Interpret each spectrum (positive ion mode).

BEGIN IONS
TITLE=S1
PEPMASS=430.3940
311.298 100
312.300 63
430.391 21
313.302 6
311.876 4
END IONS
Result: Composition C25H52NO4+; not identified further. Some main peaks are unassigned, so the spectrum may be mixed. RT 497 s.

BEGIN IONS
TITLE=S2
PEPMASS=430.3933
311.298 100 C20H39O2+ loss of C5H13NO2
312.299 42
430.391 17 C25H52NO4+ precursor
325.330 6
324.327 5 C21H42NO+ loss of C4H10O3
313.302 5
311.875 3
END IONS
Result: Tentatively bis(2-hydroxyethyl)-methyl-(2-octadecanoyloxyethyl)azanium, CCCCCCCCCCCCCCCCCC(=O)OCC[N+](C)(CCO)CCO or a related isomer (C25H52NO4, [M]+). RT 498 s.
Structure candidates, most likely first: bis(2-hydroxyethyl)-methyl-(2-octadecanoyloxyethyl)azanium, CCCCCCCCCCCCCCCCCC(=O)OCC[N+](C)(CCO)CCO as [M]+ (0.62); 2-(2-prop-2-enoxyethoxy)ethyl octadecanoate, C=CCOCCOCCOC(=O)CCCCCCCCCCCCCCCCC as [M+NH4]+ (0.04); 2-[2-[2-(methylamino)ethoxy]ethoxy]ethyl octadecanoate, CCCCCCCCCCCCCCCCCC(=O)OCCOCCOCCNC as [M+H]+ (0.03); none of these (0.31)

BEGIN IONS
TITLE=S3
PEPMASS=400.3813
311.297 100 C20H39O2+ loss of C4H11NO
312.299 33
400.379 15 C24H50NO3+ precursor
313.301 3
341.305 2
311.873 2
END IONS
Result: Tentatively 2-hydroxyethyl-dimethyl-(2-octadecanoyloxyethyl)azanium, CCCCCCCCCCCCCCCCCC(=O)OCC[N+](C)(C)CCO or a related isomer (C24H50NO3, [M]+). RT 509 s.
Structure candidates for C24H50NO3 [M]+, most likely first: 2-hydroxyethyl-dimethyl-(2-octadecanoyloxyethyl)azanium, CCCCCCCCCCCCCCCCCC(=O)OCC[N+](C)(C)CCO (0.59); none of these (0.41)

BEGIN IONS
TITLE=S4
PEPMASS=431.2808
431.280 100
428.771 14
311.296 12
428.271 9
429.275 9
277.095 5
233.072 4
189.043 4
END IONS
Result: Best ion formula, uncertain: C26H39O5+. A better scan would help confirm this. RT 527 s.

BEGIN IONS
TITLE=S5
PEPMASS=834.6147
133.086 100 C6H13O3+
834.613 88 C41H88NO15+ precursor
177.112 67 C8H17O4+
817.588 35 C41H85O15+ loss of NH3
183.213 27 C13H27+
117.091 19 C6H13O2+
271.262 19 C17H35O2+
315.291 18 C19H39O3+
221.141 18
175.098 13 C8H15O4+
END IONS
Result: Best ion formula, uncertain: C41H88NO15+. RT 527 s.
Structure candidates for C41H84O15 [M+NH4]+, most likely first: CCCCCCCCCCCCCOCCOCCOCCOCCOCCOCCOCCOCCOCCOCCOCCOCCOCCOCCO (0.33); CC(C)CCCCCCCCCCOCCOCCOCCOCCOCCOCCOCCOCCOCCOCCOCCOCCOCCOCCO (0.08); none of these (0.59)

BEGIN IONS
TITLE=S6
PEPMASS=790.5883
133.086 100 C6H13O3+
790.589 80 C39H84NO14+ precursor
177.112 78 C8H17O4+
773.557 25 C39H81O14+ loss of NH3
183.211 24 C13H27+
271.262 20 C17H35O2+
221.140 18 C10H21O5+
315.289 17 C19H39O3+
774.560 15 C38H80NO14+ loss of CH4
591.355 12 C26H55O14+ loss of C13H29N
END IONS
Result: Best ion formula, uncertain: C39H84NO14+. RT 529 s.
Structure candidates for C39H80O14 [M+NH4]+, most likely first: CCCCCCCCCCCCCOCCOCCOCCOCCOCCOCCOCCOCCOCCOCCOCCOCCOCCO (0.22); CC(C)CCCCCCCCCCOCCOCCOCCOCCOCCOCCOCCOCCOCCOCCOCCOCCOCCO (0.04); none of these (0.74)

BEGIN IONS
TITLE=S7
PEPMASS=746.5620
133.087 100 C6H13O3+
177.113 69 C8H17O4+
746.560 48 C37H80NO13+ precursor
183.210 24 C13H27+
729.533 23 C37H77O13+ loss of NH3
271.264 19 C17H35O2+
265.165 17 C12H25O6+
221.140 14 C10H21O5+
315.289 13 C19H39O3+
117.093 11 C6H13O2+
END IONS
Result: Best ion formula, uncertain: C37H80NO13+. RT 529 s.
Structure candidates for C37H76O13 [M+NH4]+, most likely first: CCCCCCCCCCCCCOCCOCCOCCOCCOCCOCCOCCOCCOCCOCCOCCOCCO (0.28); CC(C)CCCCCCCCCCOCCOCCOCCOCCOCCOCCOCCOCCOCCOCCOCCOCCO (0.04); CCCCCCC(CCCCC)COCCOCCOCCOCCOCCOCCOCCOCCOCCOCCOCCOCCO (0.03); none of these (0.65)

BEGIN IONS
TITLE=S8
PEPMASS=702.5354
133.086 100 C6H13O3+
177.113 74 C8H17O4+
702.535 48 C35H76NO12+ precursor
685.508 30 C35H73O12+ loss of NH3
315.289 24 C19H39O3+
221.139 23 C10H21O5+
271.264 22 C17H35O2+
183.211 17 C13H27+
117.091 14 C6H13O2+
686.511 14
END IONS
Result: C35H76NO12+; most likely C35H72O12 as [M+NH4]+. No structure assigned. RT 530 s.
Structure candidates for C35H72O12 [M+NH4]+, most likely first: CCCCCCCCCCCCCOCCOCCOCCOCCOCCOCCOCCOCCOCCOCCOCCO (0.32); CC(C)CCCCCCCCCCOCCOCCOCCOCCOCCOCCOCCOCCOCCOCCOCCO (0.04); none of these (0.64)

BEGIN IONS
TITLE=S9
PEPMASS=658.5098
133.087 100 C6H13O3+
177.112 78 C8H17O4+
658.509 39 C33H72NO11+ precursor
641.483 37 C33H69O11+ loss of NH3
271.263 24 C17H35O2+
183.211 23 C13H27+
221.139 16 C10H21O5+
315.289 14 C19H39O3+
459.280 14 C20H43O11+ loss of C13H29N
642.487 13
END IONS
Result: Tentatively C13-Alcohol-10-ethoxylate, CCCCCCCCCCCCCOCCOCCOCCOCCOCCOCCOCCOCCOCCOCCO or a related isomer (C33H68O11, [M+NH4]+). RT 532 s.
Structure candidates for C33H68O11 [M+NH4]+, most likely first: C13-Alcohol-10-ethoxylate, CCCCCCCCCCCCCOCCOCCOCCOCCOCCOCCOCCOCCOCCOCCO (0.41); CC(C)CCCCCCCCCCOCCOCCOCCOCCOCCOCCOCCOCCOCCOCCO (0.04); none of these (0.55)

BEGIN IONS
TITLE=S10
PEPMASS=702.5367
133.086 100 C6H13O3+
177.113 74 C8H17O4+
183.212 32 C13H27+
685.506 29 C35H73O12+ loss of NH3
702.534 29 C35H76NO12+ precursor
221.139 19 C10H21O5+
271.261 16 C17H35O2+
265.163 14 C12H25O6+
117.091 13 C6H13O2+
503.306 13 C22H47O12+ loss of C13H29N
END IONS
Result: C35H76NO12+; most likely C35H72O12 as [M+NH4]+. No structure assigned. RT 533 s.
Structure candidates for C35H72O12 [M+NH4]+, most likely first: CCCCCCCCCCCCCOCCOCCOCCOCCOCCOCCOCCOCCOCCOCCOCCO (0.32); CC(C)CCCCCCCCCCOCCOCCOCCOCCOCCOCCOCCOCCOCCOCCOCCO (0.04); none of these (0.64)

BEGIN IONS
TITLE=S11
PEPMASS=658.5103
133.087 100 C6H13O3+
177.112 78 C8H17O4+
658.508 25 C33H72NO11+ precursor
183.211 24 C13H27+
221.137 23 C10H21O5+
641.483 22 C33H69O11+ loss of NH3
459.278 20 C20H43O11+ loss of C13H29N
315.289 15 C19H39O3+
271.263 14 C17H35O2+
134.090 10
END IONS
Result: Tentatively C13-Alcohol-10-ethoxylate, CCCCCCCCCCCCCOCCOCCOCCOCCOCCOCCOCCOCCOCCOCCO or a related isomer (C33H68O11, [M+NH4]+). RT 534 s.
Structure candidates for C33H68O11 [M+NH4]+, most likely first: C13-Alcohol-10-ethoxylate, CCCCCCCCCCCCCOCCOCCOCCOCCOCCOCCOCCOCCOCCOCCO (0.41); CC(C)CCCCCCCCCCOCCOCCOCCOCCOCCOCCOCCOCCOCCOCCO (0.04); none of these (0.55)

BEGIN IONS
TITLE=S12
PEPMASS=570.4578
133.086 100 C6H13O3+
215.128 79 C11H19O4+
311.295 75 C20H39O2+
177.113 56 C8H17O4+
371.229 49 C16H35O9+ loss of C13H29N
183.212 28 C13H27+
553.435 26 C29H61O9+ loss of NH3
216.131 20
271.262 19 C17H35O2+
312.298 17
END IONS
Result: C29H64NO9+; most likely C29H60O9 as [M+NH4]+. No structure assigned. Class: Organooxygen compounds. A better scan would help confirm this. RT 535 s.
Structure candidates for C29H60O9 [M+NH4]+, most likely first: CCCCCCCCCCCCCOCCOCCOCCOCCOCCOCCOCCOCCO (0.25); CC(C)CCCCCCCCCCOCCOCCOCCOCCOCCOCCOCCOCCO (0.09); none of these (0.66)

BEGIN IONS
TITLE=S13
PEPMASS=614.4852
133.086 100 C6H13O3+
177.112 84 C8H17O4+
415.253 29 C18H39O10+ loss of C13H29N
597.455 29 C31H65O10+ loss of NH3
183.211 20 C13H27+
221.140 19 C10H21O5+
614.482 18 C31H68NO10+ precursor
271.263 14 C17H35O2+
227.237 12 C15H31O+
598.457 12
END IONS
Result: Tentatively CCCCCCCCCCCCCOCCOCCOCCOCCOCCOCCOCCOCCOCCO or a related isomer (C31H64O10, [M+NH4]+). Class: Organooxygen compounds. RT 536 s.
Structure candidates for C31H64O10 [M+NH4]+, most likely first: CCCCCCCCCCCCCOCCOCCOCCOCCOCCOCCOCCOCCOCCO (0.37); CC(C)CCCCCCCCCCOCCOCCOCCOCCOCCOCCOCCOCCOCCO (0.06); CCCCCCCCCCC(C)COCCOCCOCCOCCOCCOCCOCCOCCOCCO (0.04); none of these (0.53)

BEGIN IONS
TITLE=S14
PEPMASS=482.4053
133.087 100
177.114 54
283.176 48 C12H27O7+ loss of C13H29N
465.378 26 C25H53O7+ loss of NH3
239.150 13 C10H23O6+
195.122 13 C8H19O5+
271.265 12
183.211 10 C13H27+
315.290 9
466.381 9
END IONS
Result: C25H56NO7+; most likely C25H52O7 as [M+NH4]+. No structure assigned. Class: Organooxygen compounds. RT 541 s.
Structure candidates for C25H52O7 [M+NH4]+, most likely first: CCCCCCCCCCCCCOCCOCCOCCOCCOCCOCCO (0.24); CCCCCCCCCCCC(C)OCCOCCOCCOCCOCCOCCO (in silico) (0.08); none of these (0.68)

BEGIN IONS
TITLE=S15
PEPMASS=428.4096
339.325 100 C22H43O2+ loss of C4H11NO
340.329 30
428.410 20 C26H54NO3+ precursor
311.296 8 C20H39O2+ loss of C6H15NO
142.939 7
341.331 5
END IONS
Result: C26H54NO3+; most likely C26H54NO3 as [M]+. No structure assigned. RT 550 s.
Structure candidates for C26H54NO3 [M]+, most likely first: CCCCCCCCCCCCCCCCCCCC(=O)OCC[N+](C)(C)CCO (in silico) (0.17); none of these (0.83)

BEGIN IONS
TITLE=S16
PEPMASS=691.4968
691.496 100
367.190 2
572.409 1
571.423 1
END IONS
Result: C35H72NaO11+; most likely C35H72O11 as [M+Na]+. No structure assigned. A better scan would help confirm this. RT 574 s.
Structure candidates for C35H72O11 [M+Na]+, most likely first: CCCCCCCCCCCCCCCOCCOCCOCCOCCOCCOCCOCCOCCOCCOCCO (0.32); CCCCCCCCCCCCCOCCOCCOCCOCCOCCOCCOCCOCCOCCOCCOCC (0.06); CCCCCCCCCCCCOCC(C)OCC(C)OCC(C)OCCOCCOCCOCCOCCOCCOCCO (0.03); none of these (0.59)

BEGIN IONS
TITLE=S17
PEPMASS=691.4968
691.496 100 C35H72NaO11+ precursor
133.085 2 C6H13O3+
571.415 2
END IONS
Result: C35H72NaO11+; most likely C35H72O11 as [M+Na]+. No structure assigned. A better scan would help confirm this. RT 577 s.
Structure candidates for C35H72O11 [M+Na]+, most likely first: CCCCCCCCCCCCCCCOCCOCCOCCOCCOCCOCCOCCOCCOCCOCCO (0.32); CCCCCCCCCCCCCOCCOCCOCCOCCOCCOCCOCCOCCOCCOCCOCC (0.06); CCCCCCCCCCCCOCC(C)OCC(C)OCC(C)OCCOCCOCCOCCOCCOCCOCCO (0.03); none of these (0.59)

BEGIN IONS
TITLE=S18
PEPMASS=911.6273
911.627 100 C45H92NaO16+ precursor
221.136 1 C10H21O5+
133.087 1 C6H13O3+
END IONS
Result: C45H92NaO16+; most likely C45H92O16 as [M+Na]+. No structure assigned. This ion alone may not settle the call. RT 580 s.

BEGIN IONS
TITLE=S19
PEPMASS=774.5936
133.087 100 C6H13O3+
177.113 87 C8H17O4+
774.591 64 C39H84NO13+ precursor
211.242 26 C15H31+
221.138 24 C10H21O5+
757.565 23 C39H81O13+ loss of NH3
547.333 17 C24H51O13+
299.293 16 C19H39O2+
117.093 16 C6H13O2+
343.321 13 C21H43O3+
END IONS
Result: [M+NH4]+ of C39H80O13; probably CCCCCCCCCCCCCCCOCCOCCOCCOCCOCCOCCOCCOCCOCCOCCOCCOCCO or a near isomer. RT 586 s.
Structure candidates for C39H80O13 [M+NH4]+, most likely first: CCCCCCCCCCCCCCCOCCOCCOCCOCCOCCOCCOCCOCCOCCOCCOCCOCCO (0.72); none of these (0.28)

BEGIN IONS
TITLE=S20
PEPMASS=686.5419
133.086 100 C6H13O3+
177.113 87 C8H17O4+
669.513 38 C35H73O11+ loss of NH3
686.541 33 C35H76NO11+ precursor
221.139 21 C10H21O5+
459.278 20 C20H43O11+
211.242 19 C15H31+
299.293 14 C19H39O2+
343.321 12 C21H43O3+
175.098 10
END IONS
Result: C35H76NO11+; most likely C35H72O11 as [M+NH4]+. No structure assigned. Class: Organooxygen compounds. RT 590 s.
Structure candidates for C35H72O11 [M+NH4]+, most likely first: CCCCCCCCCCCCCCCOCCOCCOCCOCCOCCOCCOCCOCCOCCOCCO (0.52); none of these (0.48)

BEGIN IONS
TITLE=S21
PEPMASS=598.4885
133.087 100
177.113 61
371.228 37 C16H35O9+
299.294 17 C19H39O2+
211.242 16 C15H31+
221.138 13
581.460 12 C31H65O9+ loss of NH3
372.228 10
117.091 9 C6H13O2+
327.200 9 C14H31O8+
END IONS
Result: Tentatively CCCCCCCCCCCCCCCOCCOCCOCCOCCOCCOCCOCCOCCO or a related isomer (C31H64O9, [M+NH4]+). Class: Organooxygen compounds. RT 592 s.
Structure candidates for C31H64O9 [M+NH4]+, most likely first: CCCCCCCCCCCCCCCOCCOCCOCCOCCOCCOCCOCCOCCO (0.41); none of these (0.59)

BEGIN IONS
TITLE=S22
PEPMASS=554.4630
133.086 100
177.112 65
327.202 52 C14H31O8+
537.437 22 C29H61O8+ loss of NH3
221.137 16
283.173 14 C12H27O7+
211.242 13 C15H31+
239.148 12 C10H23O6+
328.206 9
538.438 9
END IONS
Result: Tentatively CCCCCCCCCCCCCCCOCCOCCOCCOCCOCCOCCOCCO or a related isomer (C29H60O8, [M+NH4]+). RT 594 s.
Structure candidates for C29H60O8 [M+NH4]+, most likely first: CCCCCCCCCCCCCCCOCCOCCOCCOCCOCCOCCOCCO (0.55); none of these (0.45)

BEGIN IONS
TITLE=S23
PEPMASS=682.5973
283.263 100 C18H35O2+
682.597 46 C41H80NO6+ precursor
284.266 25
307.264 22 C20H35O2+
263.237 12 C18H31O+
325.276 8 C20H37O3+
680.580 6
297.238 5
163.149 5 C12H19+
309.279 5 C20H37O2+
END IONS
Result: Best ion formula, uncertain: C41H80NO6+. RT 611 s.

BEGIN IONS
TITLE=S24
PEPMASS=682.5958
283.263 100 C18H35O2+
682.596 56 C41H80NO6+ precursor
284.266 27
307.263 26 C20H35O2+
308.268 11
263.239 10 C18H31O+
325.274 9 C20H37O3+
680.575 9
309.275 8 C20H37O2+
311.293 8 C20H39O2+
END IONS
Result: Best ion formula, uncertain: C41H80NO6+. RT 613 s.

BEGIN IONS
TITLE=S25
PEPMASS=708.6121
309.279 100 C20H37O2+
708.612 57 C43H82NO6+ precursor
307.263 36 C20H35O2+
310.283 23
325.272 19 C20H37O3+
308.267 7
326.280 6
323.253 5
705.504 4
149.136 4
END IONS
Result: Best ion formula, uncertain: C43H82NO6+. RT 622 s.

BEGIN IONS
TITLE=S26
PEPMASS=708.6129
309.280 100 C20H37O2+
708.612 50 C43H82NO6+ precursor
307.264 28 C20H35O2+
310.283 16
325.272 15 C20H37O3+
308.269 8
311.292 7 C20H39O2+
263.238 6 C18H31O+
245.227 6 C18H29+
706.596 4
END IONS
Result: Best ion formula, uncertain: C43H82NO6+. RT 625 s.

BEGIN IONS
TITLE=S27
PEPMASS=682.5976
283.264 100 C18H35O2+
323.259 39 C20H35O3+
680.579 31
682.600 21 C41H80NO6+ precursor
284.269 18
311.293 15 C20H39O2+
324.261 15
307.265 12 C20H35O2+
325.269 7
295.228 7 C18H31O3+
END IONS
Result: Best ion formula, uncertain: C41H80NO6+. RT 625 s.

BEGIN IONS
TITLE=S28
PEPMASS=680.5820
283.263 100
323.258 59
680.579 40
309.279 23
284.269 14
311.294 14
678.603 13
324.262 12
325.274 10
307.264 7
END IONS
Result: Tentative formulas, best first: C41H78NO6+ (score 0.43, explains 92%). RT 630 s.

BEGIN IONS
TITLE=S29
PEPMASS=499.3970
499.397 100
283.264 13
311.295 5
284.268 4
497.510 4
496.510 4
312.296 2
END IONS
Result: Tentative formulas, best first: C29H55O6+ (score 0.18, explains 59%). RT 638 s.

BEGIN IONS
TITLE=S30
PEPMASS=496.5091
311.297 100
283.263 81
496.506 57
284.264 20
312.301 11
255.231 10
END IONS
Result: Tentative formulas, best first: C32H66NO2+ (score 0.81, explains 85%). The first would be C32H65NO2 as [M+H]+. Under C32H66NO2+: peaks explained: 311.297 C20H39O2+, 283.263 C18H35O2+, 255.231 C16H31O2+. RT 639 s.

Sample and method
Study organism: Homo sapiens
MS platform: maXis
Health: no asthma
Material: child mattress dust
Title: Mattress Dust
